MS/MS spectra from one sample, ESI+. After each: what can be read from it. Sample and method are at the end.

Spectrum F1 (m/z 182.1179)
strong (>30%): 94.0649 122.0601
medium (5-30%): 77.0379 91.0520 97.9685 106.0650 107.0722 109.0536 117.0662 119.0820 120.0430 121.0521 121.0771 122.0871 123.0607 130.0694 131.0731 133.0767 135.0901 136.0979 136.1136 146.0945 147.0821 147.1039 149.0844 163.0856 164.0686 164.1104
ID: Best ion formula, uncertain: C10H16NO2+. This spectrum alone may not be enough to confirm it. (p = 0.73). Observed at 140 s.
Annotated peaks: m/z 77.0379 C6H5+; m/z 94.0649 C6H8N+ (C4H8O2 lost); m/z 106.0650 C7H8N+ (C3H8O2 lost); m/z 122.0601 C7H8NO+ (C3H8O lost); m/z 131.0731 C9H9N+•

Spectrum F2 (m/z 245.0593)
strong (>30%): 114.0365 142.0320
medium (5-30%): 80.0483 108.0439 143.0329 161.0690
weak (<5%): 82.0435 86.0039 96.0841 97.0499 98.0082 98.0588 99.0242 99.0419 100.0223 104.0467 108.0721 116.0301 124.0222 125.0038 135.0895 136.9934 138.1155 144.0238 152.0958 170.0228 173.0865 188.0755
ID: Likely formula C9H12N2O4S ([M+H]+, ion C9H13N2O4S+). (p = 0.81). Observed at 119 s.
Annotated peaks: m/z 80.0483 C5H6N+; m/z 108.0439 C6H6NO+; m/z 114.0365 C5H8NS+; m/z 142.0320 C6H8NOS+

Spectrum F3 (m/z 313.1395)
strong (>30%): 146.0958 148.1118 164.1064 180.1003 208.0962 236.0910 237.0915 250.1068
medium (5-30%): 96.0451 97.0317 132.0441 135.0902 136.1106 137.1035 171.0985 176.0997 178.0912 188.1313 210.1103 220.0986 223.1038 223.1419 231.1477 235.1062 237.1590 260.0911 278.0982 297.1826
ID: By mass alone: 148.1118 C10H14N+, 96.0451 C5H6NO+. No confident formula. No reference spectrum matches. Observed at 166 s.

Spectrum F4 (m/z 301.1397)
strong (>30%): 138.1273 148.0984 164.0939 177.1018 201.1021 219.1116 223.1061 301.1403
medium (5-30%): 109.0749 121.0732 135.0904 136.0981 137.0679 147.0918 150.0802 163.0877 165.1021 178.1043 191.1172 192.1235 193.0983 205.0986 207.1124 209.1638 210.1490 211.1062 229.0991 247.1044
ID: By mass alone: 138.1273 C9H16N+. Ranked ion formulas (unconfirmed): C13H21N2O6+ 0.41. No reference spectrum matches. Observed at 135 s.

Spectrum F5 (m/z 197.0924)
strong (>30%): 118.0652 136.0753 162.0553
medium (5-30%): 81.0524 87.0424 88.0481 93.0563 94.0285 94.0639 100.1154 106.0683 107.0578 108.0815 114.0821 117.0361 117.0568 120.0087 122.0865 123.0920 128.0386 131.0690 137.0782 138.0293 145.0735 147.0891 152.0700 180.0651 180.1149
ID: Likely formula C9H12N2O3 ([M+H]+, ion C9H13N2O3+). (p = 0.71). Observed at 135 s.
Annotated peaks: m/z 93.0563 C6H7N+•; m/z 94.0285 C5H4NO+; m/z 94.0639 C6H8N+; m/z 108.0815 C7H10N+ (C2H3NO3 lost); m/z 118.0652 C8H8N+ (CH5NO3 lost); m/z 123.0920 C7H11N2+ (C2H2O3 lost); m/z 131.0690 C6H11O3+ (C3H2N2 lost); m/z 136.0753 C8H10NO+ (CH3NO2 lost); m/z 152.0700 C8H10NO2+ (CH3NO lost); m/z 162.0553 C9H8NO2+ (H2O + NH3 lost); m/z 180.0651 C9H10NO3+ (NH3 lost)

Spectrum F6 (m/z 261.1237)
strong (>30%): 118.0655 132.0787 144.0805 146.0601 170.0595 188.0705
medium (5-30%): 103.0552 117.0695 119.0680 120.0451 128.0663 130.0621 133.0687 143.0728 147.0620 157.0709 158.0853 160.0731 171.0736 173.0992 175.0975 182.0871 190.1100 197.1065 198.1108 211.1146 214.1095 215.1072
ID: Losses from the precursor: CH2O2 + H2O to 197.1065, C3H9NO2 to 170.0595. Ranked ion formulas (unconfirmed): C14H17N2O3+ 0.61. Assuming C14H17N2O3+: fragment formulas: 197.1065 C13H13N2+, 188.0705 C11H10NO2+, 170.0595 C11H8NO+, 146.0601 C9H8NO+, 144.0805 C10H10N+, 120.0451 C7H6NO+, 118.0655 C8H8N+, 117.0695 C9H9+, 103.0552 C8H7+. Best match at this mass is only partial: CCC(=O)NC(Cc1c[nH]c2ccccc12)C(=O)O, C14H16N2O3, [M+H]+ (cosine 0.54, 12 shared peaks). Observed at 161 s.

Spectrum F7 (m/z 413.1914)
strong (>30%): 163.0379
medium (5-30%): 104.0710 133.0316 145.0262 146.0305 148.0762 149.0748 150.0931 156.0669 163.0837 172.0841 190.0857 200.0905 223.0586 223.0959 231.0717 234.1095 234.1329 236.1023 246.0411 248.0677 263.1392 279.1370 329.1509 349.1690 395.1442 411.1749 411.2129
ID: Likely formula C19H28N2O8 ([M+H]+, ion C19H29N2O8+). This scan alone may not settle the call. (p = 0.77). Observed at 164 s.
Structure candidates for C19H28N2O8 [M+H]+, most likely first: O=C(C=Cc1ccc(O)c(O)c1)NCCCCNCC(=O)C(O)C(O)C(O)CO (in silico), p=0.12; not listed, p=0.88
Annotated peaks: m/z 104.0710 C4H10NO2+; m/z 148.0762 C9H10NO+; m/z 156.0669 C10H8N2+•; m/z 163.0379 C9H7O3+; m/z 190.0857 C11H12NO2+; m/z 200.0905 C9H14NO4+; m/z 223.0586 C11H11O5+; m/z 223.0959 C12H15O4+; m/z 234.1329 C10H20NO5+; m/z 236.1023 C13H16O4+•; m/z 248.0677 C13H12O5+•; m/z 263.1392 C14H19N2O3+; m/z 329.1509 C18H21N2O4+ (CH8O4 lost)

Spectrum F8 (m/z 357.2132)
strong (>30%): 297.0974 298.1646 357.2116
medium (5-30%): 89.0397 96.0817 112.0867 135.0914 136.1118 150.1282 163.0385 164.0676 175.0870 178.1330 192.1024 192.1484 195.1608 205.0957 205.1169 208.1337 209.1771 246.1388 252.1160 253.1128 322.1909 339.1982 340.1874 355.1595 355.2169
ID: Losses from the precursor: NH3 to 340.1874, C6H10O5 to 195.1608. By mass alone: 150.1282 C10H16N+, 136.1118 C9H14N+, 135.0914 C8H11N2+, 96.0817 C6H10N+, 89.0397 C7H5+. No confident formula. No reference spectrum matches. Observed at 115 s.

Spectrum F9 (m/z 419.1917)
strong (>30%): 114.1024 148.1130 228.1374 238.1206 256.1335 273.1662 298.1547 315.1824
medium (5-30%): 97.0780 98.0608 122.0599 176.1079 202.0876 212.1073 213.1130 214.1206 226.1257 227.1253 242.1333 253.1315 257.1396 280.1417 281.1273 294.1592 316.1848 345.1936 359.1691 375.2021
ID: Losses from the precursor: CO2 to 375.2021, C2H4O2 to 359.1691. By mass alone: 148.1130 C10H14N+, 98.0608 C5H8NO+. Ranked ion formulas (unconfirmed): C20H27N4O6+ 0.14. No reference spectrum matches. Observed at 124 s.

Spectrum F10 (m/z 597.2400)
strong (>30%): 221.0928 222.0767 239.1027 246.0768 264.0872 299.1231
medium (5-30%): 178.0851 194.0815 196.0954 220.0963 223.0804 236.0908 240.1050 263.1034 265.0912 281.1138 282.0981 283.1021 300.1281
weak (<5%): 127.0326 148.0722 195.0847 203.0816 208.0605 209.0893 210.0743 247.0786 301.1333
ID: Best ion formula, uncertain: C26H37N4O12+. (p = 0.86). Observed at 152 s.
Annotated peaks: m/z 194.0815 C10H12NO3+; m/z 203.0816 C11H11N2O2+; m/z 220.0963 C12H14NO3+; m/z 221.0928 C11H13N2O3+; m/z 222.0767 C11H12NO4+; m/z 236.0908 C12H14NO4+; m/z 239.1027 C11H15N2O4+; m/z 246.0768 C13H12NO4+; m/z 263.1034 C13H15N2O4+; m/z 264.0872 C13H14NO5+; m/z 281.1138 C13H17N2O5+; m/z 282.0981 C13H16NO6+; m/z 299.1231 C13H19N2O6+

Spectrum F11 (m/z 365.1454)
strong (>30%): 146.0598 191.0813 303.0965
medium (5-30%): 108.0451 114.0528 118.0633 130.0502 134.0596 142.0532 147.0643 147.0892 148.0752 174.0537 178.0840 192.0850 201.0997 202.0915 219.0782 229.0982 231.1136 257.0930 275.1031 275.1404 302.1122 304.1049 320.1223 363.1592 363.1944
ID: Likely formula C16H20N4O6 ([M+H]+, ion C16H21N4O6+). (p = 0.81). Observed at 159 s.
Structure candidates for C16H20N4O6 [M+H]+, most likely first: NC(=O)C(CCC(=O)O)NC(=O)C(CC(=O)c1ccccc1N)NC=O (in silico), p=0.11; NC(=O)CCC(NC(=O)C(CC(=O)c1ccccc1N)NC=O)C(=O)O (in silico), p=0.05; not listed, p=0.84
Annotated peaks: m/z 108.0451 C6H6NO+; m/z 130.0502 C5H8NO3+; m/z 134.0596 C8H8NO+; m/z 142.0532 C9H6N2+•; m/z 146.0598 C9H8NO+; m/z 148.0752 C9H10NO+; m/z 191.0813 C10H11N2O2+; m/z 219.0782 C14H9N3+•; m/z 229.0982 C13H13N2O2+; m/z 231.1136 C13H15N2O2+; m/z 257.0930 C14H13N2O3+; m/z 275.1031 C14H15N2O4+ (C2H6N2O2 lost); m/z 275.1404 C15H19N2O3+ (CH2N2O3 lost); m/z 302.1122 C15H16N3O4+ (CH5NO2 lost); m/z 303.0965 C15H15N2O5+ (CH6N2O lost); m/z 320.1223 C15H18N3O5+ (CH3NO lost)

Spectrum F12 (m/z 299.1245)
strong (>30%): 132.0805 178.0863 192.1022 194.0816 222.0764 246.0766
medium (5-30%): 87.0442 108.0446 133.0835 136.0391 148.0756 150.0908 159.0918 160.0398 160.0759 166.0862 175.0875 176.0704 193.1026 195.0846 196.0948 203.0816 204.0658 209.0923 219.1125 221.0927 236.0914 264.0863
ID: Best ion formula, uncertain: C13H19N2O6+. (p = 0.81). Observed at 115 s.
Annotated peaks: m/z 87.0442 C4H7O2+; m/z 108.0446 C6H6NO+; m/z 132.0805 C9H10N+; m/z 136.0391 C7H6NO2+; m/z 148.0756 C9H10NO+; m/z 150.0908 C9H12NO+; m/z 159.0918 C10H11N2+; m/z 160.0398 C9H6NO2+; m/z 160.0759 C10H10NO+; m/z 166.0862 C9H12NO2+; m/z 175.0875 C10H11N2O+; m/z 176.0704 C10H10NO2+; m/z 178.0863 C10H12NO2+; m/z 192.1022 C11H14NO2+; m/z 194.0816 C10H12NO3+; m/z 203.0816 C11H11N2O2+ (C2H8O4 lost); m/z 204.0658 C11H10NO3+ (C2H9NO3 lost); m/z 209.0923 C10H13N2O3+ (C3H6O3 lost); m/z 219.1125 C12H15N2O2+ (CH4O4 lost); m/z 221.0927 C11H13N2O3+ (C2H6O3 lost); m/z 222.0764 C11H12NO4+ (C2H7NO2 lost); m/z 236.0914 C12H14NO4+ (CH5NO2 lost); m/z 246.0766 C13H12NO4+ (2 H2O + NH3 lost); m/z 264.0863 C13H14NO5+ (H2O + NH3 lost)

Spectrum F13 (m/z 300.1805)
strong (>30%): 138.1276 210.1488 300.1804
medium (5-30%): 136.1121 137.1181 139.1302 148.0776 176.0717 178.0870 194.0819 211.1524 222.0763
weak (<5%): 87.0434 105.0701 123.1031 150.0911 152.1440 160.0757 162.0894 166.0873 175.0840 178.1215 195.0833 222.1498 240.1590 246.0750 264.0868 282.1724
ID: Losses from the precursor: C6H10O5 to 138.1276. Ranked ion formulas (unconfirmed): C15H26NO5+ 0.86. The first would be C15H25NO5 as [M+H]+. Assuming C15H26NO5+: peaks explained: 240.1590 C13H22NO3+, 210.1488 C12H20NO2+, 166.0873 C9H12NO2+, 160.0757 C10H10NO+, 138.1276 C9H16N+, 136.1121 C9H14N+. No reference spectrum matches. Observed at 155 s.

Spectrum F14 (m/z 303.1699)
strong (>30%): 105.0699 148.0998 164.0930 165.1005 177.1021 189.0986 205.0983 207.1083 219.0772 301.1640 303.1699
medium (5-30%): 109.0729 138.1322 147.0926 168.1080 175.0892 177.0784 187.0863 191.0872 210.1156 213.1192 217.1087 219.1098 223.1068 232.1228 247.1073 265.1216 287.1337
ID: Best ion formula, uncertain: C17H23N2O3+. This spectrum alone may not be enough to confirm it. Observed at 125 s.

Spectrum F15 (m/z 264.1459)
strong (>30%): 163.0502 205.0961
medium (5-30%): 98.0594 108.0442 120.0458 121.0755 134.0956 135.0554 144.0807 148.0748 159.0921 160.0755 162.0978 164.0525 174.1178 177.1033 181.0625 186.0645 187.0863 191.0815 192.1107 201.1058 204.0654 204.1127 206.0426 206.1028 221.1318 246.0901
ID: Best ion formula, uncertain: C12H18N5O2+. (p = 0.66). Observed at 142 s.
Annotated peaks: m/z 98.0594 C5H8NO+; m/z 108.0442 C6H6NO+; m/z 121.0755 C7H9N2+; m/z 134.0956 C9H12N+; m/z 135.0554 C7H7N2O+; m/z 144.0807 C10H10N+; m/z 148.0748 C9H10NO+; m/z 159.0921 C10H11N2+; m/z 160.0755 C10H10NO+; m/z 163.0502 C8H7N2O2+; m/z 177.1033 C10H13N2O+ (C2H5N3O lost); m/z 181.0625 C11H7N3+•; m/z 187.0863 C11H11N2O+ (CH7N3O lost); m/z 191.0815 C10H11N2O2+ (C2H7N3 lost); m/z 204.1127 C11H14N3O+ (CH4N2O lost); m/z 205.0961 C11H13N2O2+ (CH5N3 lost); m/z 206.1028 C9H12N5O+ (C3H6O lost)

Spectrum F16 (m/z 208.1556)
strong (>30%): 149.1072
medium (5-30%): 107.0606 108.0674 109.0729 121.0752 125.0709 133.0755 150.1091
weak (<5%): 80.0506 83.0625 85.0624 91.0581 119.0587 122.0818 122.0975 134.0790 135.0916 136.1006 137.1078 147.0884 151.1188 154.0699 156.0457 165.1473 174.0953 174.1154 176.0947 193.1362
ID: Likely formula C10H17N5 ([M+H]+, ion C10H18N5+). (p = 0.88). Observed at 163 s.
Annotated peaks: m/z 107.0606 C6H7N2+; m/z 108.0674 C6H8N2+•; m/z 121.0752 C7H9N2+ (C3H9N3 lost); m/z 133.0755 C8H9N2+ (C2H9N3 lost); m/z 149.1072 C9H13N2+ (CH5N3 lost)

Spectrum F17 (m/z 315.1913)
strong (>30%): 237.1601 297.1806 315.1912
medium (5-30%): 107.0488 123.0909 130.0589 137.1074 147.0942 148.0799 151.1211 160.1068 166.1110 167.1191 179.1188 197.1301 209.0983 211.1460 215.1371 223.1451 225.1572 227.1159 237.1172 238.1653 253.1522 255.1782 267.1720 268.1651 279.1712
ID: Best ion formula, uncertain: C15H27N2O5+. (p = 0.57). Observed at 160 s.
Annotated peaks: m/z 107.0488 C7H7O+; m/z 123.0909 C7H11N2+; m/z 137.1074 C8H13N2+; m/z 166.1110 C9H14N2O+•; m/z 179.1188 C10H15N2O+; m/z 223.1451 C12H19N2O2+ (C3H8O3 lost); m/z 227.1159 C11H17NO4+•; m/z 237.1601 C13H21N2O2+ (C2H6O3 lost); m/z 267.1720 C14H23N2O3+ (CH4O2 lost); m/z 279.1712 C15H23N2O3+ (2 H2O lost); m/z 297.1806 C15H25N2O4+ (H2O lost); m/z 315.1912 C15H27N2O5+ (precursor)

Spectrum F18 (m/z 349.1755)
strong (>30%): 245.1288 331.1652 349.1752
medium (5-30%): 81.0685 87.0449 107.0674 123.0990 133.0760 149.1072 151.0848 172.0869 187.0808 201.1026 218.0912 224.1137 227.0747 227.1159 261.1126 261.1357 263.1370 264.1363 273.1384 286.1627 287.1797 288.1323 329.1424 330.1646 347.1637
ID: Losses from the precursor: H2O to 331.1652. Ranked ion formulas (unconfirmed): C18H25N2O5+ 0.75. The first would be C18H24N2O5 as [M+H]+. Assuming C18H25N2O5+: peaks explained: 331.1652 C18H23N2O4+, 263.1370 C14H19N2O3+, 261.1126 C15H17O4+, 245.1288 C14H17N2O2+, 201.1026 C12H13N2O+, 149.1072 C9H13N2+, 133.0760 C8H9N2+, 87.0449 C4H7O2+. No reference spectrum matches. Observed at 165 s.

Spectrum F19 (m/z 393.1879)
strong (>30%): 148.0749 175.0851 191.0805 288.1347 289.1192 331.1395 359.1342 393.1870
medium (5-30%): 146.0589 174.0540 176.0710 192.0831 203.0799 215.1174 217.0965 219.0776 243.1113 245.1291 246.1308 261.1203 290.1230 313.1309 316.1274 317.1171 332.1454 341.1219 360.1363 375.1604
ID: No confident formula. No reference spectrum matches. Observed at 126 s.

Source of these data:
Source: Solanum tuberosum
MS platform: maXis Impact
Sample metadata: strain: All Red; flesh color: Red; material: potato tuber; method: C18 reversed-phase, positive polarity, maXis Impact; treatment: Chips
Study: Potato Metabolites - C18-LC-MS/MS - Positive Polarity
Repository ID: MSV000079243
